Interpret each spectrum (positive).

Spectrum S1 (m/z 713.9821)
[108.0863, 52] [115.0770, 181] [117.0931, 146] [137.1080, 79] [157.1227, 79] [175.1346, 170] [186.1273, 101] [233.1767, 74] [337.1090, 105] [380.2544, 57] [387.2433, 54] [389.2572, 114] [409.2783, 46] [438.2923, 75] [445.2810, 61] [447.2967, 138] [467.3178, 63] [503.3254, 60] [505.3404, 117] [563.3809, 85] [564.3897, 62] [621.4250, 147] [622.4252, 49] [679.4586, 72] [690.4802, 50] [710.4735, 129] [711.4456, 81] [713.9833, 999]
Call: By mass alone: 117.0931 C6H13O2+. Formula: undetermined. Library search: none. RT = 9.3 min

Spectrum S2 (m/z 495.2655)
[89.0623, 49] [119.0913, 59] [133.0872, 53] [213.0827, 56] [233.0842, 45] [329.0912, 116][C18H18O4P+] [365.1995, 99] [383.1370, 118][C22H24O4P+] [385.1541, 422][C22H26O4P+] [386.1575, 77] [439.1991, 147][C26H32O4P+ loss of C4H8] [440.2003, 56] [441.1465, 57] [441.2177, 999][C26H34O4P+ loss of C4H6] [442.2218, 164] [493.3475, 85] [495.2650, 441][precursor]
Call: C30H40O4P+; most likely C30H39O4P as [M+H]+. No structure assigned. This scan alone may not settle the call. RT = 8.1 min.
Structure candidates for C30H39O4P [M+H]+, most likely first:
- tris(4-tert-butylphenyl) phosphate, CC(C)(C)c1ccc(OP(=O)(Oc2ccc(C(C)(C)C)cc2)Oc2ccc(C(C)(C)C)cc2)cc1, p=0.33
- tris[4-(2-methylpropyl)phenyl] phosphate, CC(C)Cc1ccc(OP(=O)(Oc2ccc(CC(C)C)cc2)Oc2ccc(CC(C)C)cc2)cc1, p=0.10
- none of these, p=0.57

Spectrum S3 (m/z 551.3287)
[89.0627, 7] [133.0842, 9] [177.1144, 9] [275.0919, 8] [337.1094, 10] [421.1869, 17] [449.2591, 78] [450.2608, 20] [451.2693, 39] [452.2745, 11] [477.2543, 103][C29H34FN2O3+ loss of C4H10O] [478.2562, 25] [493.2518, 16][C29H34FN2O4+ loss of C4H10] [495.2625, 34][C29H36FN2O4+ loss of C4H8] [496.2730, 8] [537.4470, 9] [548.3679, 15] [549.3122, 64] [549.3821, 9] [551.3289, 999][precursor]
Call: C33H44FN2O4+; most likely C33H43FN2O4 as [M+H]+. No structure assigned. This scan alone may not settle the call. RT = 8.4 min.
Structure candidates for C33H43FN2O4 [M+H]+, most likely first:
- Cc1nc2c(cc(C3CCC(C)(C)CC3)n2C)c(-c2cc(F)c3c(c2C)CCCO3)c1C(OC(C)(C)C)C(=O)O, p=0.27
- none of these, p=0.73

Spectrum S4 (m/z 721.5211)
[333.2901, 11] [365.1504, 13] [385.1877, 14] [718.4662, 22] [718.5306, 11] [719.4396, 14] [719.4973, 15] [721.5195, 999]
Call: Tentative composition C40H74NaO9+. Another ion of the same compound would help confirm this. RT = 7.9 min

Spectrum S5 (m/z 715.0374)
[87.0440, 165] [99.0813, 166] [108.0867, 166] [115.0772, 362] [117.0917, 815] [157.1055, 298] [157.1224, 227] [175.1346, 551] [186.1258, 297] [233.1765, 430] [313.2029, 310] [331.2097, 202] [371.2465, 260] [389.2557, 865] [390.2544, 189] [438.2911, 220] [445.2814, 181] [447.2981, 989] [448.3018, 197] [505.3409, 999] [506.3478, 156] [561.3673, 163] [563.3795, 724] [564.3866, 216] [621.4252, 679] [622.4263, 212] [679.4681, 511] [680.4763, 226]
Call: By mass alone: 115.0772 C6H11O2+, 87.0440 C4H7O2+. Formula: undetermined. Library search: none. RT = 9.2 min

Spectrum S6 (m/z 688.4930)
[81.0334, 120][C5H5O+] [85.1022, 115][C6H13+] [99.0825, 192][C6H11O+] [115.0767, 383][C6H11O2+] [117.0926, 807][C6H13O2+] [157.1050, 294] [175.1349, 592][C9H19O3+] [186.1248, 289] [233.1787, 402] [255.1622, 262] [313.2009, 346][C17H29O5+] [331.2162, 366] [371.2441, 248][C20H35O6+] [387.2365, 184][C20H35O7+] [389.2544, 848][C20H37O7+] [390.2666, 169] [429.2891, 215][C23H41O7+] [447.3006, 999][C23H43O8+] [448.3015, 240] [503.3204, 128][C26H47O9+] [505.3405, 831][C26H49O9+] [506.3500, 285] [561.3685, 126][C29H53O10+] [563.3841, 617][C29H55O10+] [564.3908, 236] [621.4299, 622][C36H61O8+ loss of CH9NO2] [679.4697, 485] [680.4774, 264]
Call: Tentative composition C37H70NO10+. Another ion of the same compound would help confirm this. RT = 9.0 min

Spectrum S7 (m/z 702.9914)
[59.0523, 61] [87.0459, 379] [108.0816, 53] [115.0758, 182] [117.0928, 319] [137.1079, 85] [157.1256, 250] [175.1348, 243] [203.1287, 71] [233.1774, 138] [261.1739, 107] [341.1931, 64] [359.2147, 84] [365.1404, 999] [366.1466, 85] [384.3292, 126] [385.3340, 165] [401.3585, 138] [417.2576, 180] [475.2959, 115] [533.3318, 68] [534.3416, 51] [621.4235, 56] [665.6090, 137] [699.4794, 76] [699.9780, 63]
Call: By mass alone: 117.0928 C6H13O2+, 108.0816 C7H10N+, 87.0459 C4H7O2+. Formula: undetermined. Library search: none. RT = 9.3 min

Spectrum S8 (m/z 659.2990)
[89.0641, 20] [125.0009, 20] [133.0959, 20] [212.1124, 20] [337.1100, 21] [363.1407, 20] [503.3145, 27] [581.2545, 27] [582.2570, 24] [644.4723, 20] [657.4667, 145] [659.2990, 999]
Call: Losses from the precursor: C6H6 to 581.2545. By mass alone: 133.0959 C5H13N2O2+. Formula: undetermined. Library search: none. RT = 8.3 min

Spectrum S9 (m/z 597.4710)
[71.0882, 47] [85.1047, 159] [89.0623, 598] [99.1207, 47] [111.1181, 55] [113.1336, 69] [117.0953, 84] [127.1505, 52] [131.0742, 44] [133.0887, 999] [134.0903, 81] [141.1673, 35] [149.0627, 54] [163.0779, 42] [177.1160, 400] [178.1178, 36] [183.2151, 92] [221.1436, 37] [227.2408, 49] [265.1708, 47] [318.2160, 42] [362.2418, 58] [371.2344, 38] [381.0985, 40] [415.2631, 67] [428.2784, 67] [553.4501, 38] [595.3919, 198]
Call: By mass alone: 113.1336 C8H17+, 111.1181 C8H15+. Formula: undetermined. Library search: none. RT = 7.3 min

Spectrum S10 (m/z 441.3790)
[81.0712, 17][C6H9+] [95.0890, 15] [107.0869, 19][C8H11+] [109.1025, 24][C8H13+] [121.1035, 25] [123.1188, 17][C9H15+] [133.1042, 20] [135.0801, 17][C9H11O+] [135.1162, 23][C10H15+] [137.1324, 26][C10H17+] [149.0974, 40][C10H13O+] [149.1337, 35][C11H17+] [173.1358, 16] [175.1538, 19] [177.1335, 16] [177.1662, 34][C13H21+] [187.1513, 15] [189.1681, 39] [191.1841, 20] [205.1955, 18][C15H25+] [215.1834, 15] [233.1921, 27][C16H25O+] [235.1742, 40] [287.2406, 110][C20H31O+] [288.2419, 19] [423.3666, 34][C30H47O+ loss of H2O] [438.3591, 15] [441.3789, 999]
Call: Likely 11-oxo-alpha-amyrin, CC1CCC2(C)CCC3(C)C(=CC(=O)C4C5(C)CCC(O)C(C)(C)C5CCC43C)C2C1C (C30H48O2, [M+H]+). Likely class: Prenol lipids. RT = 8.9 min.
Structure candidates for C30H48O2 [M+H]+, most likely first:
- 11-oxo-alpha-amyrin, CC1CCC2(C)CCC3(C)C(=CC(=O)C4C5(C)CCC(O)C(C)(C)C5CCC43C)C2C1C, p=0.71
- 11-oxo-beta-amyrin, CC1(C)CCC2(C)CCC3(C)C(=CC(=O)C4C5(C)CCC(O)C(C)(C)C5CCC43C)C2C1, p=0.16
- none of these, p=0.13

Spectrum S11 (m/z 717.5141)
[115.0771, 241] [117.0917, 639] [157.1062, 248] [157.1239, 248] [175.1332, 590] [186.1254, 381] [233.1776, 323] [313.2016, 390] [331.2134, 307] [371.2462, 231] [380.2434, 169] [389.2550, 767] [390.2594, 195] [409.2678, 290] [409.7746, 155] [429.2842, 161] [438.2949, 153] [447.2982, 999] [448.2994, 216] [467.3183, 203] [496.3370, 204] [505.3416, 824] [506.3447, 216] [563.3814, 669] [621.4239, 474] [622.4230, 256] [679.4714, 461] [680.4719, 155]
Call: By mass alone: 115.0771 C6H11O2+. Formula: undetermined. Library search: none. RT = 9.2 min

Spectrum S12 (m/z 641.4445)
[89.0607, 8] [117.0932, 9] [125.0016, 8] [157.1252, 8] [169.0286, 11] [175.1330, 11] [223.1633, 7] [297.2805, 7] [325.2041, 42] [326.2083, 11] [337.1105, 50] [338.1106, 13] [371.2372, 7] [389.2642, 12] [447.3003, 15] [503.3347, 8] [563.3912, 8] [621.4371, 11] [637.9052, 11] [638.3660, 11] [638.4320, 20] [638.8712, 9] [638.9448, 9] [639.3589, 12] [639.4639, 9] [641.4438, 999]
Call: Losses from the precursor: HF to 621.4371. By mass alone: 89.0607 C4H9O2+. Formula: undetermined. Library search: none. RT = 8.6 min

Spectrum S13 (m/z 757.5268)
[117.0915, 7][C6H13O2+] [157.1059, 6] [175.1347, 7] [186.1251, 8][C11H17NNa+] [233.1769, 12] [331.2103, 12] [365.1399, 6] [389.2518, 13] [447.2970, 21] [505.3406, 21] [506.3488, 9] [563.3821, 14] [564.3840, 8] [621.4272, 7] [679.4616, 6] [680.4767, 6] [737.5209, 8] [738.5077, 5] [753.5033, 7] [754.4990, 20] [755.4470, 7] [757.5259, 999][precursor]
Call: Tentative composition C42H75N2NaO6P+. Another ion of the same compound would help confirm this. RT = 9.4 min

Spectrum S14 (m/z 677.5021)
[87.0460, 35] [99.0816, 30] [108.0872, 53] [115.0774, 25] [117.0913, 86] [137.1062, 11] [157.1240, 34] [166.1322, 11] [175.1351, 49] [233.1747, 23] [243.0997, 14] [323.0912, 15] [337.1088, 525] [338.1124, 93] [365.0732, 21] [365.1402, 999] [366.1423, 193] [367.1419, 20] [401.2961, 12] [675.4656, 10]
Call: Tentative composition C37H70N2NaO7+. This scan alone may not settle the call. RT = 9.0 min

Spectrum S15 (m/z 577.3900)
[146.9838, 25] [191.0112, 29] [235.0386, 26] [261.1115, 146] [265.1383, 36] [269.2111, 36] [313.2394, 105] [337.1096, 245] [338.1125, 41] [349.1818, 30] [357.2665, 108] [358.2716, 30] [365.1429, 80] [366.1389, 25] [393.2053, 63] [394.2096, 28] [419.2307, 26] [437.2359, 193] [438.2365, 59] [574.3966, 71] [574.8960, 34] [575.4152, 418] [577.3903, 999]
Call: Tentative composition C28H58NaO10+. RT = 9.1 min

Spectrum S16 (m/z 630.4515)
[117.0926, 990][C6H13O2+] [175.1375, 839] [233.1749, 329][C12H25O4+] [313.2004, 467] [331.2159, 361] [337.1057, 243] [367.1203, 294] [371.2460, 269] [389.2382, 214] [389.2664, 307] [411.1432, 240] [445.3155, 211] [447.2986, 430] [489.3469, 378][C26H49O8+] [490.3582, 209] [505.3449, 999] [506.3446, 269] [515.3647, 218] [533.3700, 385] [534.3798, 216] [563.3858, 318] [577.4070, 470] [621.4245, 654] [622.4295, 312] [627.4562, 763] [628.4579, 392]
Call: Ion formula C32H65NNaO9+; adduct and structure open. Another ion of the same compound would help confirm this. RT = 8.6 min

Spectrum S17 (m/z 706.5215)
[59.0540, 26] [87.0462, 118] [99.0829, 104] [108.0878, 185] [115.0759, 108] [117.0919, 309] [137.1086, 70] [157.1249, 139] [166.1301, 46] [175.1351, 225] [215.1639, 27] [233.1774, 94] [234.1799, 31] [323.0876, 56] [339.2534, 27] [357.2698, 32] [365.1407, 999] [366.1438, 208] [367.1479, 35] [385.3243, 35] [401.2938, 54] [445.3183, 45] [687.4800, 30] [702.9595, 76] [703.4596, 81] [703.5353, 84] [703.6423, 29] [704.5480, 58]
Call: Tentative composition C41H73NO6P+. Another ion of the same compound would help confirm this. RT = 9.2 min

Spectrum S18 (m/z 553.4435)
[83.0889, 33] [85.1033, 151] [87.0474, 63] [89.0621, 847] [97.1035, 34] [99.1217, 60] [113.1347, 93] [117.0942, 60] [127.1510, 68] [133.0886, 999] [134.0902, 67] [166.0948, 36] [177.1163, 422] [178.1214, 60] [183.2146, 62] [221.1420, 40] [239.1526, 41] [289.1651, 63][C14H25O6+] [296.2024, 37] [318.2113, 33] [327.2089, 52] [333.1918, 54] [340.2299, 40] [371.2373, 82][C15H35N2O8+] [384.2586, 87][C17H38NO8+] [384.7502, 43] [509.4121, 39] [551.3698, 351]
Call: Tentative composition C28H61N2O8+. Another ion of the same compound would help confirm this. RT = 7.3 min

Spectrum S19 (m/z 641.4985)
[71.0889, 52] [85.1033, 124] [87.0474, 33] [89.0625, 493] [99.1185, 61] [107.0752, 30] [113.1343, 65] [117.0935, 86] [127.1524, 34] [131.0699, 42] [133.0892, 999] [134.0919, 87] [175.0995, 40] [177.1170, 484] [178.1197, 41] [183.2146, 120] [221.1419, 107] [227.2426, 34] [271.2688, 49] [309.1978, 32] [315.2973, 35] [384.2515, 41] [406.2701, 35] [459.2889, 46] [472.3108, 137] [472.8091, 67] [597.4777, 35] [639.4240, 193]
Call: By mass alone: 113.1343 C8H17+, 99.1185 C7H15+. Formula: undetermined. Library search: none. RT = 7.3 min

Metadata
Source: Homo sapiens
Instrument: maXis
Study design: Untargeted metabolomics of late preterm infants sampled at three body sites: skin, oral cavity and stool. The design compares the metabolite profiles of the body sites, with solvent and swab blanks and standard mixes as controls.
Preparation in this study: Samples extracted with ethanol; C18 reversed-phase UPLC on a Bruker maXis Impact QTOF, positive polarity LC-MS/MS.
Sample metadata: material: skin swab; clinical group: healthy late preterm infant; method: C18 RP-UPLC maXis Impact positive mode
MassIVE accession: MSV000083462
